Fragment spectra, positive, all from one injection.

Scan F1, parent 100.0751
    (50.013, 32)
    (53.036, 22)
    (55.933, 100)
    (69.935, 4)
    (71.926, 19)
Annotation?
Best ion formula, uncertain: C5H10NO+. Some main peaks are unassigned, so the spectrum may be mixed. Retention time: 0.7 min.

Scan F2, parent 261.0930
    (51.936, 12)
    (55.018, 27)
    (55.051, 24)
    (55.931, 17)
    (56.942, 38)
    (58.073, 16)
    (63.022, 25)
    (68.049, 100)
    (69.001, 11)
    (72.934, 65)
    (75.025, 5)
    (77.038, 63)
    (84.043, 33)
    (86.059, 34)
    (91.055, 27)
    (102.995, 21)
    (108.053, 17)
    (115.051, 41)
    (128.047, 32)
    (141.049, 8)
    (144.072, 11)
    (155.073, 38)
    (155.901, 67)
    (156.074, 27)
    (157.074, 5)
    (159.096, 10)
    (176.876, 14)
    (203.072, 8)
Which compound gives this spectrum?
By mass alone: 91.055 C7H7+, 86.059 C4H8NO+, 55.018 C3H3O+. Often a marker: 91.055 (benzyl or tropylium); isomers are possible. Retention time: 0.5 min.

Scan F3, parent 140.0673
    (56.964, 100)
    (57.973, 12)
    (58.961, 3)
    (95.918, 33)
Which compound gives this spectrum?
Best ion formula, uncertain: C5H11NNaO2+. This ion alone may not settle the call. Some main peaks are unassigned, so the spectrum may be mixed. Retention time: 0.3 min.

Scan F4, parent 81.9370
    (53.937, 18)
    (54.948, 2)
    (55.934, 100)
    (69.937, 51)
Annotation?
Reads as inorganic or metal-containing ion. Confidence 0.80. Retention time: 0.1 min.

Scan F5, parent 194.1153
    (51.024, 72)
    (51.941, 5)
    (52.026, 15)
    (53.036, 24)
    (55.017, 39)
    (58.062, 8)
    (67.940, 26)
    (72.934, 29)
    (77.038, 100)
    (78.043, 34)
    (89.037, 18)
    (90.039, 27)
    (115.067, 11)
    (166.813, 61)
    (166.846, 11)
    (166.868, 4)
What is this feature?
Assigned ions: 89.037 C7H5+, 77.038 C6H5+, 55.017 C3H3O+, 51.024 C4H3+. Best ion formula, uncertain: C11H16NO2+. Some main peaks are unassigned, so the spectrum may be mixed. Retention time: 0.0 min.

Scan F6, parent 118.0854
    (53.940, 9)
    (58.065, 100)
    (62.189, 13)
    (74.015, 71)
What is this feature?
Losses from the precursor: C2H4O2 to 58.065. Ion formula C5H12NO2+; adduct and structure open. Confidence 0.98. Retention time: 0.6 min.

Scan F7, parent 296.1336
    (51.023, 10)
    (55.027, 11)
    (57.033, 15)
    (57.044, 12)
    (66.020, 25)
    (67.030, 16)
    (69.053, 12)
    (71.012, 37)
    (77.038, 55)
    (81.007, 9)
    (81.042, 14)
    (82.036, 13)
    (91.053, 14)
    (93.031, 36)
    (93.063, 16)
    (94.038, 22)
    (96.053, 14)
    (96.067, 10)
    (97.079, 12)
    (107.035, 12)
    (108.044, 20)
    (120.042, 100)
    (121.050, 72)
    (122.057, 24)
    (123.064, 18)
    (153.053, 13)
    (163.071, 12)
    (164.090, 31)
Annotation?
Losses from the precursor: C5H8O4 to 164.090. [M+H]+ of C12H17N5O4, probably N6,N6-Dimethyladenosine, CN(C)c1ncnc2c1ncn2C1OC(CO)C(O)C1O. This scan alone may not settle the call. Confidence 0.74. Retention time: 0.7 min.
Possible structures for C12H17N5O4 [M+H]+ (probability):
  N6,N6-Dimethyladenosine, CN(C)c1ncnc2c1ncn2C1OC(CO)C(O)C1O 74%
  not listed 26%

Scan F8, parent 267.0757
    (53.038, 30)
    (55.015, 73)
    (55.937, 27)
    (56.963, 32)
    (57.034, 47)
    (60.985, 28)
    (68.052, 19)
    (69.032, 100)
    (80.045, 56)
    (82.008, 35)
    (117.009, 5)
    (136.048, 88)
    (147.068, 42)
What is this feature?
Best ion formula, uncertain: C15H11N2O3+. This scan alone may not settle the call. Some main peaks are unassigned, so the spectrum may be mixed. Retention time: 0.5 min.

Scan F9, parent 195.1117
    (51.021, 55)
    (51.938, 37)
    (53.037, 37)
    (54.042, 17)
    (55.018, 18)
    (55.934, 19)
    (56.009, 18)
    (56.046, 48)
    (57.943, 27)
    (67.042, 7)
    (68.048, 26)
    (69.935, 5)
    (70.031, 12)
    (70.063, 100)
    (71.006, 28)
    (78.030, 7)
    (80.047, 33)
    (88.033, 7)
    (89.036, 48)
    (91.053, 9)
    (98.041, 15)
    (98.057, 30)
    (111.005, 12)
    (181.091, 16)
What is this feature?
Best ion formula, uncertain: C10H15N2O2+. Some main peaks are unassigned, so the spectrum may be mixed. Retention time: 0.9 min.

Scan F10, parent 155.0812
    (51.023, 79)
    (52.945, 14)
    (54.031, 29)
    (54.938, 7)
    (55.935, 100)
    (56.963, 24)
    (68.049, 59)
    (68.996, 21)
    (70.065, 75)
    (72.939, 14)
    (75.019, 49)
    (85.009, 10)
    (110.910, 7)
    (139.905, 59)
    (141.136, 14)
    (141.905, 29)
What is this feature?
Ion formula C7H11N2O2+; adduct and structure open. This scan alone may not settle the call. Retention time: 0.5 min.

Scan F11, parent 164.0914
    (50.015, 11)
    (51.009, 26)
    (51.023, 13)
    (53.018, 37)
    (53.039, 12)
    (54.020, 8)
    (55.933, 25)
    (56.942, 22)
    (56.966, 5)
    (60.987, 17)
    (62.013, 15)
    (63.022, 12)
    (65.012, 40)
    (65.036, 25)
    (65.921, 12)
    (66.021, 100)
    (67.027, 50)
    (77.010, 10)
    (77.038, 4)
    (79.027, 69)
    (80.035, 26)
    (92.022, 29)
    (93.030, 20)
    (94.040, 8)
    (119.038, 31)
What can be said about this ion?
[M+H]+ of C7H9N5, probably 6-dimethylaminopurine, CN(C)c1ncnc2nc[nH]c12. This scan alone may not settle the call. Confidence 0.82. Retention time: 0.7 min.
Possible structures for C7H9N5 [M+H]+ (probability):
  6-dimethylaminopurine, CN(C)c1ncnc2nc[nH]c12 82%
  not listed 18%

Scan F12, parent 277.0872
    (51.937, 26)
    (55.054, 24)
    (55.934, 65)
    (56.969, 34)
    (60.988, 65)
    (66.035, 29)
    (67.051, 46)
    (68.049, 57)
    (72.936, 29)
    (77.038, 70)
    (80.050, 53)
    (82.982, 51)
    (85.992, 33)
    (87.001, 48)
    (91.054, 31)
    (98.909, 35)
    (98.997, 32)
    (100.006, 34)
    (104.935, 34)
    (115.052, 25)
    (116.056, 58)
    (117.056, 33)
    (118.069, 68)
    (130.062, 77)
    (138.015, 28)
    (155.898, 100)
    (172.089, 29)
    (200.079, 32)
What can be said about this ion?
By mass alone: 91.054 C7H7+, 80.050 C5H6N+, 66.035 C4H4N+, 55.054 C4H7+. Often a marker: 91.054 (benzyl or tropylium); isomers are possible. Retention time: 0.5 min.

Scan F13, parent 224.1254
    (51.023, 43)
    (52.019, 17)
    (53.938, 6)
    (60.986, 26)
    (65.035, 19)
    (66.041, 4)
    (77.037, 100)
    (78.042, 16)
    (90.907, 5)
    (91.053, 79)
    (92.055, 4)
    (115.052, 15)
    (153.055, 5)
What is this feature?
Best ion formula, uncertain: C12H18NO3+. This scan alone may not settle the call. Confidence 0.79. Retention time: 0.2 min.

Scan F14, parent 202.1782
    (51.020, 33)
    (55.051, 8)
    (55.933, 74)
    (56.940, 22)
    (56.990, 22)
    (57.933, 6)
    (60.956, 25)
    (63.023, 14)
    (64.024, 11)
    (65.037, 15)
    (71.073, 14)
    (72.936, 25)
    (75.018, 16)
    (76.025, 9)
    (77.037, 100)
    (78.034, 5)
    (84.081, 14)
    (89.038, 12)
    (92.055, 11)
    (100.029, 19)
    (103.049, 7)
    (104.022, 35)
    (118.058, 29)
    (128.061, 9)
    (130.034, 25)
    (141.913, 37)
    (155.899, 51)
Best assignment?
Best ion formula, uncertain: C11H24NO2+. This scan alone may not settle the call. Some main peaks are unassigned, so the spectrum may be mixed. Retention time: 0.5 min.

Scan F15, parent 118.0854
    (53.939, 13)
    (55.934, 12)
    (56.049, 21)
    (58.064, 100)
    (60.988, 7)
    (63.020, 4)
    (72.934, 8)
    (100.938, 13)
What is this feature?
Losses from the precursor: C2H4O2 to 58.064. Ion formula C5H12NO2+; adduct and structure open. This scan alone may not settle the call. Confidence 0.96. Retention time: 0.2 min.

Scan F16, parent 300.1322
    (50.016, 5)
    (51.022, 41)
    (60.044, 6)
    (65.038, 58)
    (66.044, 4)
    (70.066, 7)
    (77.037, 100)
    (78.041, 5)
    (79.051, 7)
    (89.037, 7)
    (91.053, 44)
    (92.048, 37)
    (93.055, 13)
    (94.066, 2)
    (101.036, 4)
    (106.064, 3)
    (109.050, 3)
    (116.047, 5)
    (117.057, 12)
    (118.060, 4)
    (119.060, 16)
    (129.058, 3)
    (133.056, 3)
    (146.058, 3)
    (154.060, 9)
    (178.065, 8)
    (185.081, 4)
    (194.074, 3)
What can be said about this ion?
C16H18N3O3+; most likely C16H17N3O3 as [M+H]+. No structure assigned. Confidence 0.75. Retention time: 0.9 min.

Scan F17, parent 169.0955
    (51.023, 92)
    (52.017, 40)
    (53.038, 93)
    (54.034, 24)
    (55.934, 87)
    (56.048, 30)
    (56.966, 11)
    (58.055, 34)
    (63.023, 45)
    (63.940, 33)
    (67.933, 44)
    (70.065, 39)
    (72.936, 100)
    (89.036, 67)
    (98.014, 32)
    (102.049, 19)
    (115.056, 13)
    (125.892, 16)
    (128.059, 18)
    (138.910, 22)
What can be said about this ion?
Best ion formula, uncertain: C8H13N2O2+. This scan alone may not settle the call. Retention time: 0.6 min.

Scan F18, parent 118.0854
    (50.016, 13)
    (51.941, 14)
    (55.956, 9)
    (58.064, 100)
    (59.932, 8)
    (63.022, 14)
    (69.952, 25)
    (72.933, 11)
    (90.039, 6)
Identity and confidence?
Losses from the precursor: C2H4O2 to 58.064. Ion formula C5H12NO2+; adduct and structure open. This scan alone may not settle the call. Confidence 0.96. Retention time: 0.6 min.

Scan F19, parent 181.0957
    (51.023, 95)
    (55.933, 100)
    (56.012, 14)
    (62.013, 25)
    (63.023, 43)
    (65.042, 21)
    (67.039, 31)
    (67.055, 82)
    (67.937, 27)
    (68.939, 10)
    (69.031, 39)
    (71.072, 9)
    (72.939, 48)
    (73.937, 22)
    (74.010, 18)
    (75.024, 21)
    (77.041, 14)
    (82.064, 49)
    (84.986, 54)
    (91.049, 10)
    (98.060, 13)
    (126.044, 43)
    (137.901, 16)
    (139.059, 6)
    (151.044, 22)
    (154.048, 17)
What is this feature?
Best ion formula, uncertain: C9H13N2O2+. This scan alone may not settle the call. Some main peaks are unassigned, so the spectrum may be mixed. Retention time: 0.6 min.

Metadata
Source: Antarctic bacteria
Mass spectrometer: Agilent QTOF
Study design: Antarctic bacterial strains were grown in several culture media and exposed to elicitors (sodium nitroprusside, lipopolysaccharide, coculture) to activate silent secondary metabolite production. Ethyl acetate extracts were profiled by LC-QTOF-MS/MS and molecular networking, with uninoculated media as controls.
Treatment: lipopolysaccharide (LPS)
Medium: CGA
Dataset: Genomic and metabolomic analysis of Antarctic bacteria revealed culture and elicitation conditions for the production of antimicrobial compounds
Tags: Metabolome, Antarctic, Bacteria
MassIVE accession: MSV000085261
